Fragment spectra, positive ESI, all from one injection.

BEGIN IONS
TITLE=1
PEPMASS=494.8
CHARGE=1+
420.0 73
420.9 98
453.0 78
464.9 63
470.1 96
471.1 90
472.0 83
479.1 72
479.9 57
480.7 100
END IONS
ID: Likely inorganic or metal-containing ion. Estimated probability 0.65. tR 303 s. Energy setting: 35.

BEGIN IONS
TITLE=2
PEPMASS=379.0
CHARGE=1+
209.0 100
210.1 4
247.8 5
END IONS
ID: Likely inorganic or metal-containing ion. Estimated probability 0.65. tR 345 s. Energy setting: 35.

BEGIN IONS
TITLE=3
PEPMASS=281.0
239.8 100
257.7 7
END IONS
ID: Likely inorganic or metal-containing ion. Estimated probability 0.65. tR 314 s. Energy setting: 35.

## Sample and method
Listed for the study as a whole: Lotus japonicus, blank sample
Instrument: LTQ-FT (Thermo Fisher Scientific)
Run details: organism: Lotus japonicus; ecotype: MG-20; tissue: flower
Dataset: Lotus japonicus flower metabolite analysis
